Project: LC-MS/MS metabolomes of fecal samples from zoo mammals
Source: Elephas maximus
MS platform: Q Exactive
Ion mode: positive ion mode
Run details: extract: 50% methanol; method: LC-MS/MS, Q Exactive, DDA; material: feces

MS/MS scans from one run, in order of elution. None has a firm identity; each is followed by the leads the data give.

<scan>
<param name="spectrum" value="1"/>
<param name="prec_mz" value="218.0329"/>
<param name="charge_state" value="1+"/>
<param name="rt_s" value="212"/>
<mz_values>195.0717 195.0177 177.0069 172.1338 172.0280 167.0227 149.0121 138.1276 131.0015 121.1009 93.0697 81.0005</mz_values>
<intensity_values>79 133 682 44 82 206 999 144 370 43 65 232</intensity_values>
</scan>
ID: Likely metal adduct ion.

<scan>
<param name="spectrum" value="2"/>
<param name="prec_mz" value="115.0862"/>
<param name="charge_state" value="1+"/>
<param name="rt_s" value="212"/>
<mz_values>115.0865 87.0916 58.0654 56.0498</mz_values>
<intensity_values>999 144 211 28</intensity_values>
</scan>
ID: Tentatively 1,3-Dimethyl-2-imidazolidinone, CN1CCN(C)C1=O (C5H10N2O, [M+H]+).
Peaks:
- m/z 56.0498 C3H6N+
- m/z 58.0654 C3H8N+
- m/z 87.0916 C4H11N2+
- m/z 115.0865 precursor
Chance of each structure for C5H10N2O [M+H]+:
- 0.68 1,3-Dimethyl-2-imidazolidinone, CN1CCN(C)C1=O
- 0.07 1-methylpiperazin-2-one, CN1CCNCC1=O
- 0.25 not listed

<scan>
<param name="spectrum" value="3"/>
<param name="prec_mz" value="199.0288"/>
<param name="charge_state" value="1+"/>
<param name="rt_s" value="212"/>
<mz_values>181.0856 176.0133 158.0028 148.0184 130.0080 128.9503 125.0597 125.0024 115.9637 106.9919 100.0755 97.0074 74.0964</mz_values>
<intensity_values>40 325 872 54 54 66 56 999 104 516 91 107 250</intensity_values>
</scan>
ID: By mass alone: 125.0597 C7H9O2+. No confident formula. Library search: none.

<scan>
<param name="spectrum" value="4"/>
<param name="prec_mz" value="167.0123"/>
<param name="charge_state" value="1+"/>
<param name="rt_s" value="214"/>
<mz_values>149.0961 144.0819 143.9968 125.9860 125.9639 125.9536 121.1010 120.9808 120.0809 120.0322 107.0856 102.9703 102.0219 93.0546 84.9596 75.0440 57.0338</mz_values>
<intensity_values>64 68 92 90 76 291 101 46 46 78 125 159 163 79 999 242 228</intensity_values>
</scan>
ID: Likely inorganic or metal-containing ion. This scan alone may not settle the call.

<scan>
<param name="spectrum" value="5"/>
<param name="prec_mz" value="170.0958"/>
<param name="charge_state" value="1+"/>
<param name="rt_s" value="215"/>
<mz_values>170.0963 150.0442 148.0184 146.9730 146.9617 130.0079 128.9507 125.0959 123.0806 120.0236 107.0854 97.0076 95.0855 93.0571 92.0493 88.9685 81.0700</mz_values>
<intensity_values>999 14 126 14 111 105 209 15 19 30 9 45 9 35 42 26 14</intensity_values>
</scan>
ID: Ion formula probably C12H12N+.

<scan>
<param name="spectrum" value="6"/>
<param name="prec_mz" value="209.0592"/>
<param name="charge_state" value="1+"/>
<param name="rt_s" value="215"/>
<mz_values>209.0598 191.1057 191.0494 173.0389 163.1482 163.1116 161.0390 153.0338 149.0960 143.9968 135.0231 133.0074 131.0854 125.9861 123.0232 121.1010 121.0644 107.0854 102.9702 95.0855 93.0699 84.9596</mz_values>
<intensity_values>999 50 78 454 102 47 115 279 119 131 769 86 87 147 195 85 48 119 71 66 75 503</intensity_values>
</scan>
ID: Mass differences fit H2O to 191.0494, 2 H2O to 173.0389. By mass alone: 131.0854 C10H11+, 95.0855 C7H11+. No confident formula. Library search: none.

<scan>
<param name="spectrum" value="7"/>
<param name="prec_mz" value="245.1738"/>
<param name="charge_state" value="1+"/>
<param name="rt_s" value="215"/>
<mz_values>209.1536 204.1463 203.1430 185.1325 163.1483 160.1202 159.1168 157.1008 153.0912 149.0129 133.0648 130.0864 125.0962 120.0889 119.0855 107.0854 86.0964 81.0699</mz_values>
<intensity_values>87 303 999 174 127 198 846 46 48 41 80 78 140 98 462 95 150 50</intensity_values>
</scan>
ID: By mass alone: 125.0962 C8H13O+, 86.0964 C5H12N+. Possible markers: 86.0964 (leucine or isoleucine immonium). No confident formula. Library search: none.

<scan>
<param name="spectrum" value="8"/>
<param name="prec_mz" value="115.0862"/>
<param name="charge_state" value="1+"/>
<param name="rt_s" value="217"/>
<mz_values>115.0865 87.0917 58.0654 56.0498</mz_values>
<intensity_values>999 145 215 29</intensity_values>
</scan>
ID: Tentatively 1,3-Dimethyl-2-imidazolidinone, CN1CCN(C)C1=O (C5H10N2O, [M+H]+).
Peaks:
- m/z 56.0498 C3H6N+
- m/z 58.0654 C3H8N+
- m/z 87.0917 C4H11N2+
- m/z 115.0865 precursor
Chance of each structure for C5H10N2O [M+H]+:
- 0.68 1,3-Dimethyl-2-imidazolidinone, CN1CCN(C)C1=O
- 0.07 1-methylpiperazin-2-one, CN1CCNCC1=O
- 0.25 not listed

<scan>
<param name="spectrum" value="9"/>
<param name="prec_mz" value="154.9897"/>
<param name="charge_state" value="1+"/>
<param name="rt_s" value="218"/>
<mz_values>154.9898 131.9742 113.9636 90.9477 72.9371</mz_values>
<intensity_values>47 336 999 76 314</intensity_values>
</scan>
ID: Likely inorganic or metal-containing ion.

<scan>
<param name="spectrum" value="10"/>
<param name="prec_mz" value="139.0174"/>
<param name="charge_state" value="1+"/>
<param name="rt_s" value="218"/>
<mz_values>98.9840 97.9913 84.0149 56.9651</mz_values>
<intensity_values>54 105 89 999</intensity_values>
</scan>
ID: Probably not a sample metabolite as such: calcium adduct ion, CaC4H7N2O+.

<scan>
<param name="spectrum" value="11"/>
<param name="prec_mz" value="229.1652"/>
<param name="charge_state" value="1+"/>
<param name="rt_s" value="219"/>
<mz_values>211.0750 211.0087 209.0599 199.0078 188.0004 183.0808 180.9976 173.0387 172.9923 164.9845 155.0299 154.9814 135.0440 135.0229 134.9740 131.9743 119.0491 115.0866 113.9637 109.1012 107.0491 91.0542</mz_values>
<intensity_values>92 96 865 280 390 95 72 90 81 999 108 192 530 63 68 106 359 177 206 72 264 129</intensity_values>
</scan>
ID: Ion formula probably C10H21N4O2+. The call may need more than this one scan. Some main peaks are unassigned, so the spectrum may be mixed.

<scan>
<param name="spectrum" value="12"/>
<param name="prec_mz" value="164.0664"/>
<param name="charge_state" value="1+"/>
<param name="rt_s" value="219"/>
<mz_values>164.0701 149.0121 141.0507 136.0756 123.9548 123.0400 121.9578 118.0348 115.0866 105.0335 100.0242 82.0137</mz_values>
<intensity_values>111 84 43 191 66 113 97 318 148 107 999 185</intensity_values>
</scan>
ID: No confident formula. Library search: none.

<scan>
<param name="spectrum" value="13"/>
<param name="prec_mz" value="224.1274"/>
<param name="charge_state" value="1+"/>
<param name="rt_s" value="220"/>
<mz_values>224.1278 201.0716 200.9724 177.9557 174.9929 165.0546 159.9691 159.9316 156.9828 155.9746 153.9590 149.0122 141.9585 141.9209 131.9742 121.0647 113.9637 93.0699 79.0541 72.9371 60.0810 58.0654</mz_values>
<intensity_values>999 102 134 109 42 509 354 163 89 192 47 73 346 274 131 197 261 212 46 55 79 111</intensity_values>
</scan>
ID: The ion is C12H18NO3+. This scan alone may not settle the call. Some main peaks are unassigned, so the spectrum may be mixed.

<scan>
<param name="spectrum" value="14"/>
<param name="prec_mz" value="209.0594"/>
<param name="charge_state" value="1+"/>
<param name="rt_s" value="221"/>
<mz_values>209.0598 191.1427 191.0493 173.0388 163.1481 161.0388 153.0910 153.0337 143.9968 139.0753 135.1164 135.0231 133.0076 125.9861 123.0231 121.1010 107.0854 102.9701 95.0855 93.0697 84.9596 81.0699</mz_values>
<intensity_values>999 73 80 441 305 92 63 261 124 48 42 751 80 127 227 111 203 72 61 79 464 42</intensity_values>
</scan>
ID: Mass differences fit H2O to 191.0493, 2 H2O to 173.0388. By mass alone: 95.0855 C7H11+, 81.0699 C6H9+. No confident formula. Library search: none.

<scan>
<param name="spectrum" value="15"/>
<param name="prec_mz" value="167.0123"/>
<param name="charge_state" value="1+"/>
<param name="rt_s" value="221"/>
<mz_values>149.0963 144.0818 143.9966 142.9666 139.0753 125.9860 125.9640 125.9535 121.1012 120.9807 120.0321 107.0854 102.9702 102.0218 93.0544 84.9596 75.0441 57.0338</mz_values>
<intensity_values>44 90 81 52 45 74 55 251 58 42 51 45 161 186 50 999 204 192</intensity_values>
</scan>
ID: Likely inorganic or metal-containing ion. This scan alone may not settle the call.

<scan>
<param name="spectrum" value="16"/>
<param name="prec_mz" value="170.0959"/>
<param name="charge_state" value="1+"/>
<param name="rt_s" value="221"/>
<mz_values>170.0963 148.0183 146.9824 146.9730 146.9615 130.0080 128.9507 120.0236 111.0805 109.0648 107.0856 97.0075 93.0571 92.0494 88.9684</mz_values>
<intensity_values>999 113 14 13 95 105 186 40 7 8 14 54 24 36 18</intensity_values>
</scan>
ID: Ion formula probably C12H12N+.

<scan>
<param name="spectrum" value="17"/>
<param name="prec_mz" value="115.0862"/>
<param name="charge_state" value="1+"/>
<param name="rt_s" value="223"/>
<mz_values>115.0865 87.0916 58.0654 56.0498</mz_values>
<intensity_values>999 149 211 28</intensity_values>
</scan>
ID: Tentatively 1,3-Dimethyl-2-imidazolidinone, CN1CCN(C)C1=O (C5H10N2O, [M+H]+).
Peaks:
- m/z 56.0498 C3H6N+
- m/z 58.0654 C3H8N+
- m/z 87.0916 C4H11N2+
- m/z 115.0865 precursor
Chance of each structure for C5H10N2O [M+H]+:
- 0.68 1,3-Dimethyl-2-imidazolidinone, CN1CCN(C)C1=O
- 0.07 1-methylpiperazin-2-one, CN1CCNCC1=O
- 0.25 not listed

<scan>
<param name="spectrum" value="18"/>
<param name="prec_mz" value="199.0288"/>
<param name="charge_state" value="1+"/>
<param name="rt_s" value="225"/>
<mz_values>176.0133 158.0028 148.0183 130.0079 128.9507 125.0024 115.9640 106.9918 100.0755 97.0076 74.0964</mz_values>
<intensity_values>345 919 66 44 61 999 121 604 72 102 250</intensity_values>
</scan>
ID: No confident formula. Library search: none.

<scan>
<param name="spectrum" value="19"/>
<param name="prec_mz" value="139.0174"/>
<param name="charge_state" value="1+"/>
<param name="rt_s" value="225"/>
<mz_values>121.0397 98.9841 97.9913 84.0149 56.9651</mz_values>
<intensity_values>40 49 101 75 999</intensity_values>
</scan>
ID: Probably not a sample metabolite as such: calcium adduct ion, CaC4H7N2O+.

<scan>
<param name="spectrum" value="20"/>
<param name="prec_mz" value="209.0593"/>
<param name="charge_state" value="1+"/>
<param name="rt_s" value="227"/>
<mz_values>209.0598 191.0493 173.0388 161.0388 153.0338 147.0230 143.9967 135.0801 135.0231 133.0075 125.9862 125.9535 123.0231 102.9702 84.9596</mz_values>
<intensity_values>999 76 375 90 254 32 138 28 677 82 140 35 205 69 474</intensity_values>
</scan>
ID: Mass differences fit H2O to 191.0493, 2 H2O to 173.0388. No confident formula. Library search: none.

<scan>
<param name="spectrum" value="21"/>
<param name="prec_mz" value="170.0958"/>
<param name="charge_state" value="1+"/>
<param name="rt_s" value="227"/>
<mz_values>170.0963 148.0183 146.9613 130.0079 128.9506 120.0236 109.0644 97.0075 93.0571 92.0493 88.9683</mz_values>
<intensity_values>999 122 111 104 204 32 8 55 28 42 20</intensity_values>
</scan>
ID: Ion formula probably C12H12N+.

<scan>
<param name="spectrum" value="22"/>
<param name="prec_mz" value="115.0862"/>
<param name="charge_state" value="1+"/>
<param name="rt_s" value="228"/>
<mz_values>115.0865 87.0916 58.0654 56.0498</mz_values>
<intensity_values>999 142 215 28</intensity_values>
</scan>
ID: Tentatively 1,3-Dimethyl-2-imidazolidinone, CN1CCN(C)C1=O (C5H10N2O, [M+H]+).
Peaks:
- m/z 56.0498 C3H6N+
- m/z 58.0654 C3H8N+
- m/z 87.0916 C4H11N2+
- m/z 115.0865 precursor
Chance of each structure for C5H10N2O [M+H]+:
- 0.68 1,3-Dimethyl-2-imidazolidinone, CN1CCN(C)C1=O
- 0.07 1-methylpiperazin-2-one, CN1CCNCC1=O
- 0.25 not listed
